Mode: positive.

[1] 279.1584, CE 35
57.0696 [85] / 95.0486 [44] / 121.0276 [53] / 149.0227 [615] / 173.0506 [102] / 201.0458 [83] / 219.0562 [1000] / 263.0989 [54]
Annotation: Ion formula C16H23O4+; adduct and structure open. The spectrum may be mixed. Retention time: 86 s.

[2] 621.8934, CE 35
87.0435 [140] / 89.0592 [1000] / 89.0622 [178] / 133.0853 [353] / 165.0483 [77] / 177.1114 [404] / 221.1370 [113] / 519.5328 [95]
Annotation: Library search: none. No formula scored well. The spectrum may be mixed. Retention time: 86 s.

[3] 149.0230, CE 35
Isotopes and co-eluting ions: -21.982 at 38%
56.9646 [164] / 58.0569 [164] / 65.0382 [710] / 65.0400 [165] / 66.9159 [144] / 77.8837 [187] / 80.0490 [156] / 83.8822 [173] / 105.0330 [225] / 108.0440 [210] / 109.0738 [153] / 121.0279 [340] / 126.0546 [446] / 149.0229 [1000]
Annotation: Ion formula C8H5O3+; adduct and structure open. A better scan would help confirm this. Retention time: 88 s.

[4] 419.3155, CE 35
71.0852 [468] C5H11+ / 85.1008 [359] C6H13+ / 114.9333 [156] / 149.0228 [1000] C8H5O3+ / 202.2001 [149] / 368.9721 [143] / 393.4038 [155] / 416.2981 [178]
Annotation: [M+H]+ of C26H42O4; probably Diisononyl phthalate, CC(C)CCCCCCOC(=O)c1ccccc1C(=O)OCCCCCCC(C)C or a near isomer. Retention time: 85 s.
Ranked candidates for C26H42O4 [M+H]+: Diisononyl phthalate, CC(C)CCCCCCOC(=O)c1ccccc1C(=O)OCCCCCCC(C)C (0.33) | Bis(3,5,5-trimethylhexyl) phthalate, CC(CCOC(=O)c1ccccc1C(=O)OCCC(C)CC(C)(C)C)CC(C)(C)C (0.09) | bis(2,4-dimethylheptyl) benzene-1,2-dicarboxylate, CCCC(C)CC(C)COC(=O)c1ccccc1C(=O)OCC(C)CC(C)CCC (0.05) | Dinonyl phthalate, CCCCCCCCCOC(=O)c1ccccc1C(=O)OCCCCCCCCC (0.04) | not listed (0.49)

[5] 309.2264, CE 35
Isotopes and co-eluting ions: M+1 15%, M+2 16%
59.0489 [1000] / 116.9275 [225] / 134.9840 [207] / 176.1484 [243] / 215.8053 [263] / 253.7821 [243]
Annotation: [M+H]+ of C15H32O6; a weak lead is PPG (5), CC(O)COC(C)COC(C)COC(C)COC(C)CO or something close to it. Much of the strong signal is not assigned to this ion. Retention time: 87 s.

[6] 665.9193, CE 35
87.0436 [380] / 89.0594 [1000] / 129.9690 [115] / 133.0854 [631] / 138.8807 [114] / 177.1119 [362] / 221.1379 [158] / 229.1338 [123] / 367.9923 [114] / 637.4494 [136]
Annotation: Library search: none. No formula scored well. The spectrum may be mixed. Retention time: 90 s.

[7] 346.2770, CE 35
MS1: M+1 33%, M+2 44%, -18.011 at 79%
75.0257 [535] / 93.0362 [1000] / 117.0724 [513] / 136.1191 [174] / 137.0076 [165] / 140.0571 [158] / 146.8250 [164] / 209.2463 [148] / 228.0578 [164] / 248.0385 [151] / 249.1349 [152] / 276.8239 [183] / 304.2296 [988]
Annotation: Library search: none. Candidate ion formulas, none certain: C19H40NO2S+ 0.09. Neutral losses: C3H6 to 304.2296. Retention time: 90 s.

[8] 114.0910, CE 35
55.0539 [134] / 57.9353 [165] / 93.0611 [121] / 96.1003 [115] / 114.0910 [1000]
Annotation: Ion formula C6H12NO+; adduct and structure open. The spectrum may be mixed. Retention time: 85 s.

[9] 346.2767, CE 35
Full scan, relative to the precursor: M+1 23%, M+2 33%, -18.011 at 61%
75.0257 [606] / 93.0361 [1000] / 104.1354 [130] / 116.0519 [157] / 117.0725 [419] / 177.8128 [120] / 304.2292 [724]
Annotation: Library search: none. Candidate ion formulas, none certain: C19H40NO2S+ 0.27. Neutral losses: C3H6 to 304.2292. Retention time: 86 s.

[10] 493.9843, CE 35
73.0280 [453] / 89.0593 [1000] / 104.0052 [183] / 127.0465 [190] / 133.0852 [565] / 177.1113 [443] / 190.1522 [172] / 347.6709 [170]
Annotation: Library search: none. No formula scored well. The spectrum may be mixed. Retention time: 85 s.

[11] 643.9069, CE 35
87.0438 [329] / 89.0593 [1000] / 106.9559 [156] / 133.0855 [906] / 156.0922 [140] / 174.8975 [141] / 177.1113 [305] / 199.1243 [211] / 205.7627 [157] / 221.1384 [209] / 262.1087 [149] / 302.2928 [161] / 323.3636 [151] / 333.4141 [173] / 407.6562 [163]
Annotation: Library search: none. No formula scored well. The spectrum may be mixed. Retention time: 88 s.

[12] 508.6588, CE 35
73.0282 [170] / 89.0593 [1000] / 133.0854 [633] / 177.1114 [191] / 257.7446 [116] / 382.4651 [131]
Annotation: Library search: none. No formula scored well. The spectrum may be mixed. Retention time: 88 s.

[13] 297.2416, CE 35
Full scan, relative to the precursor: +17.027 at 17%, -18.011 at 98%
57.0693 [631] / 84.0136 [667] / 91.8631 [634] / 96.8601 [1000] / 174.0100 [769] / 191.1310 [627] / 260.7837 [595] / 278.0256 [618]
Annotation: Ion formula probably C18H33O3+. Much of the strong signal is not assigned to this ion. Retention time: 84 s.

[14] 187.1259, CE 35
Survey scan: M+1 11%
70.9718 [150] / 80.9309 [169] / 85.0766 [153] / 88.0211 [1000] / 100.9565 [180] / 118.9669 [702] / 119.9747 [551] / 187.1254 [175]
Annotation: Ion formula C9H19N2S+; adduct and structure open. A better scan would help confirm this. Much of the strong signal is not assigned to this ion. Retention time: 91 s.

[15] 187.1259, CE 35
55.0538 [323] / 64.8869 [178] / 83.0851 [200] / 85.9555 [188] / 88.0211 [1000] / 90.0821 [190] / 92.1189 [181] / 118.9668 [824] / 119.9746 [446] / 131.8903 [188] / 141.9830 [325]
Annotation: Ion formula C9H19N2S+; adduct and structure open. A better scan would help confirm this. Much of the strong signal is not assigned to this ion. Retention time: 83 s.

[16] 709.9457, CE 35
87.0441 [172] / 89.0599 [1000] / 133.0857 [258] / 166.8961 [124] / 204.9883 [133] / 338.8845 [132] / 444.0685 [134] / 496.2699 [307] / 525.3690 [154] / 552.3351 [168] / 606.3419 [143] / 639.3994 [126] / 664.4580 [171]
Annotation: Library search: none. No formula scored well. The spectrum may be mixed. Retention time: 89 s.

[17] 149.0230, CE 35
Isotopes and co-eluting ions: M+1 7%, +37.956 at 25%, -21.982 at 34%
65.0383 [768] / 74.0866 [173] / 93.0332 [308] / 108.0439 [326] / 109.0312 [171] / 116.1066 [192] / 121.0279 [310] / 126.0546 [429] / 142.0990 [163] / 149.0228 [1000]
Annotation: Ion formula C8H5O3+; adduct and structure open. May be an in-source fragment. Retention time: 84 s.

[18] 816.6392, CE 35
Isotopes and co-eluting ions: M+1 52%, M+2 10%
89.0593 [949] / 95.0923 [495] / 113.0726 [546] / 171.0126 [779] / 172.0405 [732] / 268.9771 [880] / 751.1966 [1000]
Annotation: Ion formula probably C42H90NO13+. A better scan would help confirm this. Retention time: 90 s.

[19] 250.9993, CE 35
59.0489 [827] C3H7O+ (loss of C3H7Cl2O3P) / 60.9911 [118] / 98.9837 [1000] / 120.8543 [120] / 204.2608 [126]
Annotation: [M+H]+ of C6H13Cl2O4P, probably Bis-(1-chloro-2-propyl) phosphate, CC(CCl)OP(=O)(O)OC(C)CCl. The spectrum may be mixed. Retention time: 86 s.
Ranked candidates for C6H13Cl2O4P [M+H]+: Bis-(1-chloro-2-propyl) phosphate, CC(CCl)OP(=O)(O)OC(C)CCl (0.70) | not listed (0.30)

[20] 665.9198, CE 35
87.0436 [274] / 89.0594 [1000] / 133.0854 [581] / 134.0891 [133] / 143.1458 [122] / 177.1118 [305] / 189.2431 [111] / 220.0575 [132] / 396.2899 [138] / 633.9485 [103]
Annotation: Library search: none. No formula scored well. The spectrum may be mixed. Retention time: 84 s.

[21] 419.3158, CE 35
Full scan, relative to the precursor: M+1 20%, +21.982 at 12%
65.0550 [148] / 71.0852 [636] C5H11+ / 85.1008 [290] C6H13+ / 115.0192 [142] / 149.0227 [1000] C8H5O3+ / 312.2165 [184]
Annotation: Likely formula C26H42O4 ([M+H]+, ion C26H43O4+). Class: Benzene and substituted derivatives. Retention time: 90 s.
Ranked candidates for C26H42O4 [M+H]+: Diisononyl phthalate, CC(C)CCCCCCOC(=O)c1ccccc1C(=O)OCCCCCCC(C)C (0.30) | Bis(3,5,5-trimethylhexyl) phthalate, CC(CCOC(=O)c1ccccc1C(=O)OCCC(C)CC(C)(C)C)CC(C)(C)C (0.05) | bis(2,4-dimethylheptyl) benzene-1,2-dicarboxylate, CCCC(C)CC(C)COC(=O)c1ccccc1C(=O)OCC(C)CC(C)CCC (0.03) | not listed (0.62)

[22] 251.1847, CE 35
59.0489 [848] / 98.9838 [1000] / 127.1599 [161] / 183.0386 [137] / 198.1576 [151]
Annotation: Ion formula probably C12H27O5+. A better scan would help confirm this. Much of the strong signal is not assigned to this ion. The spectrum may be mixed. Retention time: 83 s.

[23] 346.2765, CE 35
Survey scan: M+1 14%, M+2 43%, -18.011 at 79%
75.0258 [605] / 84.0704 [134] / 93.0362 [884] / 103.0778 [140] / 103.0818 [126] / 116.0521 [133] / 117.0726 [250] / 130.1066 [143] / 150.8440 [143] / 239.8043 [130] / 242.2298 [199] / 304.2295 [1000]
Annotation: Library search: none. Candidate ion formulas, none certain: C19H40NO2S+ 0.17. Neutral losses: C3H6 to 304.2295. Retention time: 83 s.

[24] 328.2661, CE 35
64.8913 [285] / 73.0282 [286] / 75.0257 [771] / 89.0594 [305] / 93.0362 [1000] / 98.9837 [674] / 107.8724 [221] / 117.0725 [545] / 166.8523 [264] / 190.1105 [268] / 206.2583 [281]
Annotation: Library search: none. No formula scored well. The spectrum may be mixed. Retention time: 91 s.

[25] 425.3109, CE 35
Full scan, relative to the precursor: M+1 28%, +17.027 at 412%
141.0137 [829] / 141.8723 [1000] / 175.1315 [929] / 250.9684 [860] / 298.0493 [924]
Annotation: Ion formula probably C21H45O8+. A better scan would help confirm this. Much of the strong signal is not assigned to this ion. Retention time: 84 s.

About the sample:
Species: Homo sapiens
Acquired on: Obitrap ID-X Tribrid
Study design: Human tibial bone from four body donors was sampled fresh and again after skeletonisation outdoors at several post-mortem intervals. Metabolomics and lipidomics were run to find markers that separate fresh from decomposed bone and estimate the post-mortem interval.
Time: 872 days post-mortem
Material: tibial bone
Method: HILIC, positive ESI, metabolomics
Decomposition stage: Skeletonised
Clinical group: deceased body donor
Dataset: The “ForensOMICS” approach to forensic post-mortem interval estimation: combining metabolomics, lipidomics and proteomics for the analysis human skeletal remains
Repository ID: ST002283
